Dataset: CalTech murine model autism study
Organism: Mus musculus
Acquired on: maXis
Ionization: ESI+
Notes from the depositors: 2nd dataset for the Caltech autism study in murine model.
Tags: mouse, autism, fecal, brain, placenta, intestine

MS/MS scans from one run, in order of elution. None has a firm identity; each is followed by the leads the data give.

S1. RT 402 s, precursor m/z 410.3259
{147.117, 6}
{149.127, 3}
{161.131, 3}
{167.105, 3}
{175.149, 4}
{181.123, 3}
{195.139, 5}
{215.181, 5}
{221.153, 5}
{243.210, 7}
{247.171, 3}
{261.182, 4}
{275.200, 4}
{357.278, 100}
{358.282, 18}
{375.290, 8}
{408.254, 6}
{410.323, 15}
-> Likely ChenoDeoxyCholic acid, CC(CCC(=O)O)C1CCC2C3C(O)CC4CC(O)CCC4(C)C3CCC12C or a close isomer (C24H40O4, [M+NH4]+). This scan alone may not settle the call. (p = 0.79).
Structure candidates for C24H40O4 [M+NH4]+, most likely first: 30% Deoxycholic acid, CC(CCC(=O)O)C1CCC2C3CCC4CC(O)CCC4(C)C3CC(O)C12C; 8% ChenoDeoxyCholic acid, CC(CCC(=O)O)C1CCC2C3C(O)CC4CC(O)CCC4(C)C3CCC12C; 8% Hyodeoxycholic acid, CC(CCC(=O)O)C1CCC2C3CC(O)C4CC(O)CCC4(C)C3CCC12C; 4% CC(CCC(=O)O)C1CCC2C3CCC4CC(O)CCC4(C)C3C(O)CC12C; 50% not listed
Peak formulas, by exact mass: m/z 147.117 C11H15+; m/z 221.153 C14H21O2+; m/z 357.278 C24H37O2+ (loss of 2 H2O + NH3); m/z 410.323 C24H44NO4+ (precursor)

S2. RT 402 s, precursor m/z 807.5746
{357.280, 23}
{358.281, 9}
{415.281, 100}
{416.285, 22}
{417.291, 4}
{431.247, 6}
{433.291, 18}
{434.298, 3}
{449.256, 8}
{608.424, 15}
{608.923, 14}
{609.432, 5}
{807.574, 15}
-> Composition C48H80NaO8+; not identified further. This scan alone may not settle the call. (p = 0.95).
Peak formulas, by exact mass: m/z 415.281 C24H40NaO4+; m/z 433.291 C24H42NaO5+; m/z 807.574 C48H80NaO8+ (precursor)

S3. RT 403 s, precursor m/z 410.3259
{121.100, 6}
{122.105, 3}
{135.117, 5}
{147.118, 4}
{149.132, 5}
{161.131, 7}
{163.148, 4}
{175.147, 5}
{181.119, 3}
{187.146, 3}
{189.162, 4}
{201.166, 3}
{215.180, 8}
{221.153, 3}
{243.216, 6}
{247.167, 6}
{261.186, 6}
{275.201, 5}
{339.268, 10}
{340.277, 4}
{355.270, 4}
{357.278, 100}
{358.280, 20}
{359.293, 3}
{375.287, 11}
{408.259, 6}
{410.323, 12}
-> Likely ChenoDeoxyCholic acid, CC(CCC(=O)O)C1CCC2C3C(O)CC4CC(O)CCC4(C)C3CCC12C or a close isomer (C24H40O4, [M+NH4]+). Likely class: Steroids and steroid derivatives. This scan alone may not settle the call. (p = 0.79).
Structure candidates for C24H40O4 [M+NH4]+, most likely first: 30% Deoxycholic acid, CC(CCC(=O)O)C1CCC2C3CCC4CC(O)CCC4(C)C3CC(O)C12C; 8% ChenoDeoxyCholic acid, CC(CCC(=O)O)C1CCC2C3C(O)CC4CC(O)CCC4(C)C3CCC12C; 8% Hyodeoxycholic acid, CC(CCC(=O)O)C1CCC2C3CC(O)C4CC(O)CCC4(C)C3CCC12C; 4% CC(CCC(=O)O)C1CCC2C3CCC4CC(O)CCC4(C)C3C(O)CC12C; 50% not listed
Peak formulas, by exact mass: m/z 121.100 C9H13+; m/z 149.132 C11H17+; m/z 175.147 C13H19+; m/z 339.268 C24H35O+ (loss of H9NO3); m/z 357.278 C24H37O2+ (loss of 2 H2O + NH3); m/z 410.323 C24H44NO4+ (precursor)

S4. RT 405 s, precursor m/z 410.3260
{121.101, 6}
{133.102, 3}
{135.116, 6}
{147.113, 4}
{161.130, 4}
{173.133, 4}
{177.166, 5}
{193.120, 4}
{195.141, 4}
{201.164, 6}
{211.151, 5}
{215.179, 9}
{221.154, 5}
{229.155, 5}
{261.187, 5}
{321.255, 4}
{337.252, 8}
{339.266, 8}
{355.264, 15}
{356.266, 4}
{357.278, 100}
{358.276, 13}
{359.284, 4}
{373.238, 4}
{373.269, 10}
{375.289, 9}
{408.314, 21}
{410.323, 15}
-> Likely ChenoDeoxyCholic acid, CC(CCC(=O)O)C1CCC2C3C(O)CC4CC(O)CCC4(C)C3CCC12C or a close isomer (C24H40O4, [M+NH4]+). Likely class: Steroids and steroid derivatives. (p = 0.82).
Structure candidates for C24H40O4 [M+NH4]+, most likely first: 30% Deoxycholic acid, CC(CCC(=O)O)C1CCC2C3CCC4CC(O)CCC4(C)C3CC(O)C12C; 9% ChenoDeoxyCholic acid, CC(CCC(=O)O)C1CCC2C3C(O)CC4CC(O)CCC4(C)C3CCC12C; 9% Hyodeoxycholic acid, CC(CCC(=O)O)C1CCC2C3CC(O)C4CC(O)CCC4(C)C3CCC12C; 5% CC(CCC(=O)O)C1CCC2C3CCC4CC(O)CCC4(C)C3C(O)CC12C; 47% not listed
Peak formulas, by exact mass: m/z 121.101 C9H13+; m/z 135.116 C10H15+; m/z 173.133 C13H17+; m/z 201.164 C15H21+; m/z 215.179 C16H23+; m/z 221.154 C14H21O2+; m/z 357.278 C24H37O2+ (loss of 2 H2O + NH3); m/z 375.289 C24H39O3+ (loss of H2O + NH3); m/z 410.323 C24H44NO4+ (precursor)

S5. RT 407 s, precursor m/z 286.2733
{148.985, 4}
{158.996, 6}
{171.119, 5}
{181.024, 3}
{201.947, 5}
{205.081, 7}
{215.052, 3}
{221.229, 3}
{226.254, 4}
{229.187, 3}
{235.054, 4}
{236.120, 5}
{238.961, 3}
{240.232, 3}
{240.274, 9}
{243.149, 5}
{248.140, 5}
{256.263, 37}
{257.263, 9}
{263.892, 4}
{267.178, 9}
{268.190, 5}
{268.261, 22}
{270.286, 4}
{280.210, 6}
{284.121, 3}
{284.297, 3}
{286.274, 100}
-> Likely formula C17H35NO2 ([M+H]+, ion C17H36NO2+).

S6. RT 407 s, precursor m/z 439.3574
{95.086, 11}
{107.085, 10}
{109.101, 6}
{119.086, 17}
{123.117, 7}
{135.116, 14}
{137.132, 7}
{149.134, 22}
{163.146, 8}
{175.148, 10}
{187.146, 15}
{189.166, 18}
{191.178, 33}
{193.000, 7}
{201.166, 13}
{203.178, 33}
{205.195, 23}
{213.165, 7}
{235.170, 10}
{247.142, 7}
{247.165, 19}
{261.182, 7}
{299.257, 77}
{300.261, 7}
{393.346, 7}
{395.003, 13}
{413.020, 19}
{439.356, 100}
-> Composition C30H47O2+; not identified further. This scan alone may not settle the call.

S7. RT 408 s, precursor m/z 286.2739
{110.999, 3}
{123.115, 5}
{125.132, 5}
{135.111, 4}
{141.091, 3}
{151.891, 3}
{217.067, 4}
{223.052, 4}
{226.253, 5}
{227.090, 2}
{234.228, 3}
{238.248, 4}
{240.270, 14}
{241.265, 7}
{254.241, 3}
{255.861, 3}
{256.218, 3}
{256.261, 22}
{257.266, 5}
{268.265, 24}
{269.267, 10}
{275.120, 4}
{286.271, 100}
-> Precursor loses C2H4O2 to 226.253. Low-mass fragments fit 125.132 C9H17+.

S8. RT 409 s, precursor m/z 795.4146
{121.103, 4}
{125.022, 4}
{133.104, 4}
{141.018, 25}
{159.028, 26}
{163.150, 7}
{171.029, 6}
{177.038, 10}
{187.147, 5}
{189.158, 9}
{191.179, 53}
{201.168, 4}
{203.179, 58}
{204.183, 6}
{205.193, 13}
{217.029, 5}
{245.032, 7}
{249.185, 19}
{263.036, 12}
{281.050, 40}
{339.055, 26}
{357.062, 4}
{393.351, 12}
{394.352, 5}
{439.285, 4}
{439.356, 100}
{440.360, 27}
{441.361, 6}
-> [M+H]+ of C41H62O15; a weak lead is Betavulgaroside IV, CC1(C)CCC2(C(=O)O)CCC3(C)C(=CCC4C5(C)CCC(OC6OC(C(=O)O)C(O)C(OC(OCC(=O)O)C(O)C(=O)O)C6O)C(C)(C)C5CCC43C)C2C1 or something close to it. (p = 0.68).
Structure candidates for C41H62O15 [M+H]+, most likely first: 68% Betavulgaroside IV, CC1(C)CCC2(C(=O)O)CCC3(C)C(=CCC4C5(C)CCC(OC6OC(C(=O)O)C(O)C(OC(OCC(=O)O)C(O)C(=O)O)C6O)C(C)(C)C5CCC43C)C2C1; 32% not listed
Peak formulas, by exact mass: m/z 141.018 C6H5O4+; m/z 159.028 C6H7O5+; m/z 171.029 C7H7O5+; m/z 177.038 C6H9O6+; m/z 187.147 C14H19+; m/z 191.179 C14H23+; m/z 203.179 C15H23+; m/z 249.185 C16H25O2+; m/z 281.050 C9H13O10+; m/z 339.055 C11H15O12+; m/z 393.351 C29H45+; m/z 439.356 C30H47O2+

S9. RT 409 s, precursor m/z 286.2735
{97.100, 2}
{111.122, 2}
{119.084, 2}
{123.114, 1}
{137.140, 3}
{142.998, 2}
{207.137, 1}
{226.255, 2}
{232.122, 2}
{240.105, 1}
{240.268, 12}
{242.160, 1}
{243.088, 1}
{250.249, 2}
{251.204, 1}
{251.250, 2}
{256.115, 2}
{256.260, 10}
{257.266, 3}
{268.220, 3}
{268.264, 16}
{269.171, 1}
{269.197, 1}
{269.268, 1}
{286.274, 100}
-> Composition C17H36NO2+; not identified further.

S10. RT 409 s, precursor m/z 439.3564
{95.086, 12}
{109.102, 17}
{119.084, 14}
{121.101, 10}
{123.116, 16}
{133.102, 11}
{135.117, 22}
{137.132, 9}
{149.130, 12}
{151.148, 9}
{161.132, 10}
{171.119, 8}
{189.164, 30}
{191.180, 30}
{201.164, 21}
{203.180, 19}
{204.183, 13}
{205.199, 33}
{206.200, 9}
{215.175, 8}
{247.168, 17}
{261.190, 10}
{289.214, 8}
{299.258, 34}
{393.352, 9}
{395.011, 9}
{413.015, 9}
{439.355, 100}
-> Composition C30H47O2+; not identified further. This scan alone may not settle the call.

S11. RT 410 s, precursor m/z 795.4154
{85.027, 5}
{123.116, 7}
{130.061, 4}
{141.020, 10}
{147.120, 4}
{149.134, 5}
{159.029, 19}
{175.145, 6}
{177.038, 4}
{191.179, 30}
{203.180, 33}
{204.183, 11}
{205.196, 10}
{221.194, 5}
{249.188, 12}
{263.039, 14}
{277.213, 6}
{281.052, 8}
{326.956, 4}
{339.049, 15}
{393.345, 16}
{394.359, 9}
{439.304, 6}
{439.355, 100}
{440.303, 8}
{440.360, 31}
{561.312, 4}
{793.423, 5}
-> [M+H]+ of C41H62O15; a weak lead is Betavulgaroside IV, CC1(C)CCC2(C(=O)O)CCC3(C)C(=CCC4C5(C)CCC(OC6OC(C(=O)O)C(O)C(OC(OCC(=O)O)C(O)C(=O)O)C6O)C(C)(C)C5CCC43C)C2C1 or something close to it. (p = 0.65).
Structure candidates for C41H62O15 [M+H]+, most likely first: 65% Betavulgaroside IV, CC1(C)CCC2(C(=O)O)CCC3(C)C(=CCC4C5(C)CCC(OC6OC(C(=O)O)C(O)C(OC(OCC(=O)O)C(O)C(=O)O)C6O)C(C)(C)C5CCC43C)C2C1; 35% not listed
Peak formulas, by exact mass: m/z 123.116 C9H15+; m/z 159.029 C6H7O5+; m/z 177.038 C6H9O6+; m/z 191.179 C14H23+; m/z 203.180 C15H23+; m/z 263.039 C9H11O9+; m/z 339.049 C18H11O7+; m/z 439.304 C25H43O6+; m/z 439.355 C30H47O2+; m/z 561.312 C24H49O14+

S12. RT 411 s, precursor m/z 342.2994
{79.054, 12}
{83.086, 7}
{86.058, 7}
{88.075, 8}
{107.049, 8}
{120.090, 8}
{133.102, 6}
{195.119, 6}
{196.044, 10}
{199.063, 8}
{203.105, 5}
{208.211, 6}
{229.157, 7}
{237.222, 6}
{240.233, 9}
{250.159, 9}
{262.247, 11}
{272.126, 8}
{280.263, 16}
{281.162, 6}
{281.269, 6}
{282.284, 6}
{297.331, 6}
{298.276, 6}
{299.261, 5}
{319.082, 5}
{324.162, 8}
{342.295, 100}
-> Low-mass fragments fit 107.049 C7H7O+, 88.075 C4H10NO+, 79.054 C6H7+.

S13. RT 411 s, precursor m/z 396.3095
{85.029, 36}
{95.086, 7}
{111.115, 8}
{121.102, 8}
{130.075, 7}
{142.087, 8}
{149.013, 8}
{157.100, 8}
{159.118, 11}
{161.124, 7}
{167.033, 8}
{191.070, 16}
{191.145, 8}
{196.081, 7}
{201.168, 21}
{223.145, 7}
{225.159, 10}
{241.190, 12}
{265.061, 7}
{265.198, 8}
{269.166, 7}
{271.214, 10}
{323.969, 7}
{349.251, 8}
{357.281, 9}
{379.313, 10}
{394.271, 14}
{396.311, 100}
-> Ion formula probably C23H42NO4+.

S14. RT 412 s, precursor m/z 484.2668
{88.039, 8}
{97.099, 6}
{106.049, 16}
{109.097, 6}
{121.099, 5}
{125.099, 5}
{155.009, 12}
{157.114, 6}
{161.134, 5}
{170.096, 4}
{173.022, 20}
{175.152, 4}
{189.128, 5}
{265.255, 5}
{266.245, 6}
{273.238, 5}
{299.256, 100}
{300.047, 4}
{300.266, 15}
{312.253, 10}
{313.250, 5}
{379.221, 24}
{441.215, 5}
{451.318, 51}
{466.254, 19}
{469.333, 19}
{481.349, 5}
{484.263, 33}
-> Probably LPS 15:0, C21H42NO9P, as [M+H]+. (p = 0.75).
Peak formulas, by exact mass: m/z 88.039 C3H6NO2+; m/z 106.049 C3H8NO3+; m/z 189.128 C13H17O+; m/z 299.256 C18H35O3+; m/z 300.047 C8H15NO9P+; m/z 312.253 C18H34NO3+; m/z 466.254 C21H41NO8P+ (loss of H2O); m/z 484.263 C21H43NO9P+ (precursor)

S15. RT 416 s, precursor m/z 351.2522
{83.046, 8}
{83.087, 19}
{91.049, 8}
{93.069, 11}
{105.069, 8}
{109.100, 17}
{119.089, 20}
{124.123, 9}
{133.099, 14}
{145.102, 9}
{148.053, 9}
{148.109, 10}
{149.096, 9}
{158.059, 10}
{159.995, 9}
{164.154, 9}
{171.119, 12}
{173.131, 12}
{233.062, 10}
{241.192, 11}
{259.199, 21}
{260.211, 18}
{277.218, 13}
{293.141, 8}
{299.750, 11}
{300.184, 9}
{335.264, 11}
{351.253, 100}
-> Ion formula probably C21H35O4+.

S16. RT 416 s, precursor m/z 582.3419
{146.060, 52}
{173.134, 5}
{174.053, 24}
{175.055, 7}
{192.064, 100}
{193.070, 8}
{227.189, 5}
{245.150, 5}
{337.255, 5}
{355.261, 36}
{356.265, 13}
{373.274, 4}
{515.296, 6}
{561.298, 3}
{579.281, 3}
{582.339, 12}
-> Likely formula C34H47NO7 ([M+H]+, ion C34H48NO7+). Likely class: Steroids and steroid derivatives. This scan alone may not settle the call. (p = 0.91).
Structure candidates for C34H47NO7 [M+H]+, most likely first: 15% CC(CCC(=O)O)C1CCC2C3C(O)CC4CC(OC(=O)CC5C(=O)Nc6ccccc65)CCC4(C)C3CC(O)C12C (in silico); 85% not listed
Peak formulas, by exact mass: m/z 146.060 C9H8NO+; m/z 192.064 C10H10NO3+; m/z 355.261 C24H35O2+; m/z 582.339 C34H48NO7+ (precursor)

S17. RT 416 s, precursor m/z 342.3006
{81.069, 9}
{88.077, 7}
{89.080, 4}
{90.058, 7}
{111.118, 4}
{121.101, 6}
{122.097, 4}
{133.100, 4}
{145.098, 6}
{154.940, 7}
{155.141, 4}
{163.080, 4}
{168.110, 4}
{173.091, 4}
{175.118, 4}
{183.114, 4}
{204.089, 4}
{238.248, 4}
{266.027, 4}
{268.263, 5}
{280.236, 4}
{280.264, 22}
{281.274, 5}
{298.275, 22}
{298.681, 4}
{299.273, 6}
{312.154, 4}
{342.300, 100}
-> Ion formula probably C20H40NO3+. This scan alone may not settle the call.

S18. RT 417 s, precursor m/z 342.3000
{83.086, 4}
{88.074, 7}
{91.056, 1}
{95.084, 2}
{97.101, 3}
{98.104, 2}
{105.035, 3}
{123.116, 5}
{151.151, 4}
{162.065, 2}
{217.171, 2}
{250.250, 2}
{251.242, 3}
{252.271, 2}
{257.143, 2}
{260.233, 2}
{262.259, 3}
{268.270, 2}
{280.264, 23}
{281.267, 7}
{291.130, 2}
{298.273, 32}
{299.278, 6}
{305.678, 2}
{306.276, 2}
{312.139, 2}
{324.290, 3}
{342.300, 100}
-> Composition C20H40NO3+; not identified further. This scan alone may not settle the call.

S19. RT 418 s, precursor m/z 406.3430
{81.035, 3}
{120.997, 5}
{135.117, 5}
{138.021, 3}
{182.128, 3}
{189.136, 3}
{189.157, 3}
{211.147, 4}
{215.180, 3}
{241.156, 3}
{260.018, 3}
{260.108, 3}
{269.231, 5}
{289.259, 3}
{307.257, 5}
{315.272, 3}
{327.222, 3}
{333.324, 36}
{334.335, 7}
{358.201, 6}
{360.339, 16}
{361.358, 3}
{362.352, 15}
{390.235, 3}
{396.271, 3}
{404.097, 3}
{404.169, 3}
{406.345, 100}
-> Precursor loses CO2 to 362.352. Low-mass fragments fit 135.117 C10H15+.
